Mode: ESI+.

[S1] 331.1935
(149.059;999) <C9H9O2+ (loss of C8H22O2S)>, (193.179;170), (143.031;156), (92.060;118), (199.144;104), (148.852;97), (315.179;83), (190.986;80), (313.183;76) <C17H29O3S+ (loss of H2O)>, (125.095;73) <C8H13O+>, (171.100;73) <C9H15O3+ (loss of C8H16OS)>, (275.235;73), (121.098;66), (149.135;62)
Call: Ion formula probably C17H31O4S+. A better scan would help confirm this. Confidence 0.72. Retention time: 323 s.

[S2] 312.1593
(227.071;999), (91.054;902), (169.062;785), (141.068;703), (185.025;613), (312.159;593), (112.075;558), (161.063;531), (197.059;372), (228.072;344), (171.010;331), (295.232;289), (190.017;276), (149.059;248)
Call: Likely Piperettine, O=C(C=CC=CC=Cc1ccc2c(c1)OCO2)N1CCCCC1 (C19H21NO3, [M+H]+). Retention time: 324 s.

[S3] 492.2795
(175.148;999) <C13H19+>, (415.230;681) <C21H35O8+ (loss of C2H7NO2)>, (176.150;195), (355.210;134) <C19H31O6+ (loss of C4H11NO4)>, (416.238;125) <C21H36O8+•>, (119.084;120) <C9H11+>, (235.170;97) <C15H23O2+>, (413.251;70) <C22H37O7+ (loss of CH5NO3)>, (233.188;59), (295.191;54) <C17H27O4+ (loss of C6H15NO6)>, (356.211;51), (133.101;49) <C10H13+>, (394.211;49), (353.229;42)
Call: Ion C23H42NO10+, likely [M+NH4]+ of C23H38O10; structure open. Class: Carboxylic acids and derivatives. Confidence 0.86. Retention time: 325 s.
Chance of each structure for C23H38O10 [M+NH4]+: (4,6,7,9-tetraacetyloxy-5-propyldecan-2-yl) acetate, CCCC(C(CC(C)OC(C)=O)OC(C)=O)C(OC(C)=O)C(CC(C)OC(C)=O)OC(C)=O: 9%; CCCC(CC(CC(CC(CC(C)OC(C)=O)OC(C)=O)OC(C)=O)OC(C)=O)OC(C)=O (in silico): 5%; none of these: 86%

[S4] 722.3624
(645.312;999) <C31H49O14+ (loss of C2H7NO2)>, (643.332;881) <C32H51O13+ (loss of CH5NO3)>, (225.163;780) <C17H21+>, (285.182;595), (283.206;537) <C20H27O+>, (345.208;505) <C24H27NO+•>, (646.312;451), (226.164;412), (405.234;351), (665.312;322), (423.175;319), (722.352;297) <C33H56NO16+ precursor>, (141.070;279) <C11H9+>, (143.085;276) <C11H11+>
Call: Ion formula probably C33H56NO16+. A better scan would help confirm this. Confidence 0.72. Retention time: 326 s.

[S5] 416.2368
(175.147;999) <C13H19+>, (416.232;356) <C23H34N3O2S+ precursor>, (176.151;239), (119.086;157) <C9H11+>, (105.067;97), (133.099;79), (135.119;68), (131.087;54), (397.315;51), (133.061;47), (147.120;46) <C8H19S+>, (95.087;43), (104.064;42), (197.024;41)
Call: Ion C23H34N3O2S+, likely [M+H]+ of C23H33N3O2S; structure open. A better scan would help confirm this. Confidence 0.76. Retention time: 327 s.
Chance of each structure for C23H33N3O2S [M+H]+: Cc1cc(C(C)(C)C)cc(C)c1CN1CCN(c2ccc(S(N)(=O)=O)cc2)CC1: 11%; none of these: 89%

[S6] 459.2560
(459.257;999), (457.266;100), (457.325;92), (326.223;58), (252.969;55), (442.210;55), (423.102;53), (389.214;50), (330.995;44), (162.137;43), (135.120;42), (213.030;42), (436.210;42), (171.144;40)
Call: Ion formula probably C21H40NaO9+. This ion alone may not settle the call. Retention time: 327 s.

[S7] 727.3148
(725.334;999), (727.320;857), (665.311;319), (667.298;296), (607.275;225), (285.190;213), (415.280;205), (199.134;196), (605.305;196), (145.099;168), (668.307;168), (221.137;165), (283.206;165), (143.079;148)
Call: Formula: undetermined. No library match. Retention time: 327 s.

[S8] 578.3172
(501.268;999) <C25H41O10+ (loss of C2H7NO2)>, (201.165;752) <C15H21+>, (499.293;581), (145.099;521), (261.186;448) <C17H25O2+>, (578.313;426) <C27H48NO12+ precursor>, (131.085;386) <C10H11+>, (441.244;361), (502.279;315) <C25H42O10+•>, (439.262;301), (401.218;293) <C20H33O8+ (loss of C7H15NO4)>, (321.203;274) <C19H29O4+>, (576.338;236), (119.086;233) <C9H11+>
Call: Ion formula probably C27H48NO12+. Confidence 0.60. Retention time: 328 s.
Chance of each structure for C27H44O12 [M+NH4]+: CC1=CC2C(=C(COC3OC(CO)C(O)C(O)C3O)CCC2C(C)COC2OC(CO)C(O)C(O)C2O)CC1: 10%; CC(C)C1CCC(COC2OC(CO)C(O)C(O)C2O)=C2CCC(COC3OC(CO)C(O)C(O)C3O)=CC21: 7%; none of these: 83%

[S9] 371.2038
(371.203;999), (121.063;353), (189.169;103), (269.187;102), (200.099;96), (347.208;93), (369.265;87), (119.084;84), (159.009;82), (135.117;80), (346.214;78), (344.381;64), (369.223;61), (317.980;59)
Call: By mass alone: 135.117 C10H15+. Formula: undetermined. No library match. Retention time: 329 s.

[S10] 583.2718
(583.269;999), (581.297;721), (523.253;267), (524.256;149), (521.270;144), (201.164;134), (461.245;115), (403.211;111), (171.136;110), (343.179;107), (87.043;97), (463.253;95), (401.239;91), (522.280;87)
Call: Ion formula probably C27H44NaO12+. A better scan would help confirm this. Retention time: 330 s.

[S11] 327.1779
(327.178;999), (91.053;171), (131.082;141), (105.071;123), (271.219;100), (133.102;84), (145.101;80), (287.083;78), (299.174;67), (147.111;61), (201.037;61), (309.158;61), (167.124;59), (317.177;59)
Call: By mass alone: 145.101 C11H13+. Formula: undetermined. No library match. Retention time: 330 s.

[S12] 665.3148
(665.318;999) <C32H50NaO13+ precursor>, (605.289;379) <C30H46NaO11+ (loss of C2H4O2)>, (335.159;225) <C20H24NaO3+>, (546.280;159), (143.085;130) <C11H11+>, (459.290;119), (606.283;113), (487.263;107) <C26H40NaO7+ (loss of C6H10O6)>, (607.315;95), (587.351;93), (227.177;91), (663.354;89), (133.087;86), (350.194;82)
Call: Ion formula probably C32H50NaO13+. Confidence 0.58. Retention time: 332 s.

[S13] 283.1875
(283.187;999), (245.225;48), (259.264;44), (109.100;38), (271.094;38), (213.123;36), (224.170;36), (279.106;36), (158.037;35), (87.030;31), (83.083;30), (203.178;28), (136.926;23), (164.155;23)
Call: Ion formula probably C14H28NaO4+. A better scan would help confirm this. Retention time: 333 s.

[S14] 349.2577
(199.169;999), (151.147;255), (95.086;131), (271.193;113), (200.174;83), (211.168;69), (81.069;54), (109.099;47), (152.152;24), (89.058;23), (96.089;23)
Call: Tentative formulas, best first: C18H37O6+, score 0.56. If right, neutral C18H36O6, [M+H]+. Under C18H37O6+: fragments: 199.169 C12H23O2+, 151.147 C11H19+, 95.086 C7H11+, 81.069 C6H9+. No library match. Retention time: 333 s.

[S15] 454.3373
(199.169;999) <C12H23O2+>, (437.310;180) <C22H45O8+ (loss of NH3)>, (200.172;116), (454.336;87) <C22H48NO8+ precursor>, (438.313;31), (133.086;24), (89.059;22)
Call: Likely CCCCCCCCCC(=O)OCCOCCOCCOCCOCCOCCO (C22H44O8, [M+NH4]+). Confidence 0.77. Retention time: 335 s.
Chance of each structure for C22H44O8 [M+NH4]+: CCCCCCCCCC(=O)OCCOCCOCCOCCOCCOCCO: 77%; none of these: 23%

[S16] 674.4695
(674.469;999) <C32H68NO13+ precursor>, (199.169;985) <C12H23O2+>, (657.442;161) <C32H65O13+ (loss of NH3)>, (200.173;124), (658.446;63), (133.086;58) <C6H13O3+>, (89.059;44) <C4H9O2+>, (177.112;29)
Call: Likely CCCCCCCCCC(=O)OCCOCCOCCOCCOCCOCCOCCOCCOCCOCCOCCO (C32H64O13, [M+NH4]+). Confidence 0.76. Retention time: 336 s.
Chance of each structure for C32H64O13 [M+NH4]+: CCCCCCCCCC(=O)OCCOCCOCCOCCOCCOCCOCCOCCOCCOCCOCCO: 76%; none of these: 24%

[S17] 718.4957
(199.169;999) <C12H23O2+>, (718.496;665) <C34H72NO14+ precursor>, (200.172;126), (701.469;84) <C34H69O14+ (loss of NH3)>, (133.086;82) <C6H13O3+>, (89.059;61) <C4H9O2+>, (702.472;38), (177.113;32)
Call: Tentatively CCCCCCCCCC(=O)OCCOCCOCCOCCOCCOCCOCCOCCOCCOCCOCCOCCO (C34H68O14, [M+NH4]+). Class: Fatty Acyls. Confidence 0.63. Retention time: 336 s.
Chance of each structure for C34H68O14 [M+NH4]+: CCCCCCCCCC(=O)OCCOCCOCCOCCOCCOCCOCCOCCOCCOCCOCCOCCO: 63%; none of these: 37%

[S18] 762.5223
(199.169;999) <C12H23O2+>, (762.522;634) <C36H76NO15+ precursor>, (200.172;114), (133.085;88) <C6H13O3+>, (89.059;63) <C4H9O2+>, (745.492;63) <C36H73O15+ (loss of NH3)>, (177.112;38), (746.499;31), (243.195;20)
Call: Likely CCCCCCCCCC(=O)OCCOCCOCCOCCOCCOCCOCCOCCOCCOCCOCCOCCOCCO (C36H72O15, [M+NH4]+). Class: Fatty Acyls. Confidence 0.73. Retention time: 337 s.
Chance of each structure for C36H72O15 [M+NH4]+: CCCCCCCCCC(=O)OCCOCCOCCOCCOCCOCCOCCOCCOCCOCCOCCOCCOCCO: 73%; none of these: 27%

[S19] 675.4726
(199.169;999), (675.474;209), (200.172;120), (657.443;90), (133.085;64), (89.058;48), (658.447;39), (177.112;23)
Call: Likely CCCCCCCCCC(=O)OCCOCCOCCOCCOCCOCCOCCOCCOCCOCCOCCO (C32H64O13, [M+NH4]+). What was isolated is the M+1 isotope of that ion. Confidence 0.70. Retention time: 337 s.

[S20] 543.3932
(199.169;999) <C12H23O2+>, (525.363;196), (200.172;131), (543.394;86) <C36H51N2O2+ precursor>, (526.367;57), (133.085;42), (89.059;34)
Call: Ion formula probably C36H51N2O2+. This ion alone may not settle the call. Confidence 0.53. Retention time: 337 s.

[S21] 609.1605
(199.170;999), (207.064;530) <C11H11O4+>, (237.075;331) <C12H13O5+>, (163.038;266) <C9H7O3+>, (429.119;199) <C22H21O9+ (loss of C9H8O4)>, (607.346;181), (193.050;170) <C10H9O4+>, (399.106;131) <C21H19O8+>, (591.154;128), (606.352;123), (385.093;87) <C20H17O8+>, (149.022;71) <C8H5O3+>, (208.067;64), (238.078;63)
Call: Ion C31H29O13+, likely [M+H]+ of C31H28O13; structure open. Confidence 0.94. Retention time: 338 s.

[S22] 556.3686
(199.170;999) <C12H23O2+>, (556.369;418) <C26H54NO11+ precursor>, (200.171;113), (103.040;62), (539.339;33), (540.360;28), (80.052;26)
Call: Likely CCCCCCCCCC(=O)OCCOCCOCCOCCOCCOCCOCCOCC(=O)O (C26H50O11, [M+NH4]+). Confidence 0.77. Retention time: 338 s.
Chance of each structure for C26H50O11 [M+NH4]+: CCCCCCCCCC(=O)OCCOCCOCCOCCOCCOCCOCCOCC(=O)O: 77%; none of these: 23%

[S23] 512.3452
(199.169;999) <C12H23O2+>, (512.341;169) <C24H50NO10+ precursor>, (200.174;127), (103.039;56) <C4H7O3+>, (495.316;45) <C24H47O10+ (loss of NH3)>, (89.060;41) <C4H9O2+>, (175.097;25), (201.174;24), (509.239;24), (496.333;24), (295.181;23)
Call: Tentatively CCCCCCCCCC(=O)OCCOCCOCCOCCOCCOCCOCC(=O)O (C24H46O10, [M+NH4]+). Confidence 0.59. Retention time: 338 s.
Chance of each structure for C24H46O10 [M+NH4]+: CCCCCCCCCC(=O)OCCOCCOCCOCCOCCOCCOCC(=O)O: 59%; none of these: 41%

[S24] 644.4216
(199.168;999) <C12H23O2+>, (644.421;477) <C30H62NO13+ precursor>, (171.137;106) <C10H19O2+>, (627.390;90) <C30H59O13+ (loss of NH3)>, (89.058;81), (641.389;71), (200.171;71), (103.038;60) <C4H7O3+>, (591.368;59), (287.198;50) <C19H27O2+>, (80.057;42), (227.197;42), (511.288;39), (628.398;34)
Call: Likely CCCCCCCCCC(=O)OCCOCCOCCOCCOCCOCCOCCOCCOCCOCC(=O)O (C30H58O13, [M+NH4]+). Confidence 0.73. Retention time: 339 s.
Chance of each structure for C30H58O13 [M+NH4]+: CCCCCCCCCC(=O)OCCOCCOCCOCCOCCOCCOCCOCCOCCOCC(=O)O: 73%; none of these: 27%

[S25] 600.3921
(199.168;999) <C12H23O2+>, (600.393;560) <C28H58NO12+ precursor>, (171.135;219), (133.083;169), (583.364;158) <C28H55O12+ (loss of NH3)>, (597.324;147), (89.058;128), (145.099;108), (598.228;83), (275.198;78), (201.165;76), (200.170;74), (175.095;72), (243.192;68)
Call: Likely CCCCCCCCCC(=O)OCCOCCOCCOCCOCCOCCOCCOCCOCC(=O)O (C28H54O12, [M+NH4]+). A better scan would help confirm this. Confidence 0.74. Retention time: 340 s.
Chance of each structure for C28H54O12 [M+NH4]+: CCCCCCCCCC(=O)OCCOCCOCCOCCOCCOCCOCCOCCOCC(=O)O: 74%; none of these: 26%

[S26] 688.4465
(199.169;999) <C12H23O2+>, (688.444;766) <C32H66NO14+ precursor>, (133.085;277) <C6H13O3+>, (103.039;177) <C4H7O3+>, (89.060;166) <C4H9O2+>, (349.183;110) <C16H29O8+>, (344.224;107), (171.138;102) <C10H19O2+>, (686.457;93), (671.413;91), (685.411;88), (177.108;72), (595.322;72), (566.820;69)
Call: Ion formula probably C32H66NO14+. Confidence 0.60. Retention time: 340 s.

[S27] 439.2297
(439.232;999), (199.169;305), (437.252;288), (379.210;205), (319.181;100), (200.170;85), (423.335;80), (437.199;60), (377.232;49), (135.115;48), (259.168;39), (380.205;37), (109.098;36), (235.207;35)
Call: The ion is C21H36NaO8+. A better scan would help confirm this. Retention time: 340 s.

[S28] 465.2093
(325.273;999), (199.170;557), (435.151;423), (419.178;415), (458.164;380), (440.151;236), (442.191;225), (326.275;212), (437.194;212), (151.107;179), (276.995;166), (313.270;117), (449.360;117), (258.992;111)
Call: By mass alone: 151.107 C5H15N2O3+. Formula: undetermined. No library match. Retention time: 341 s.

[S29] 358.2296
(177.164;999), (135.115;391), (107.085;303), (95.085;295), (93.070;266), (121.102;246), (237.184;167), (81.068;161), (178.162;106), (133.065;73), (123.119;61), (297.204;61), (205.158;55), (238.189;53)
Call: By mass alone: 121.102 C9H13+, 107.085 C8H11+, 95.085 C7H11+, 93.070 C7H9+. Formula: undetermined. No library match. Retention time: 343 s.

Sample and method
Organism or sample type: Homo sapiens
Mass spectrometer: maXis
Study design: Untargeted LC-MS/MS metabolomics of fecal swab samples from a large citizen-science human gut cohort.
Material: feces
Clinical group: unhealthy (not otherwise specified)
Extract: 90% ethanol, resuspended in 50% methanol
Title: AmericanGut3K dataset
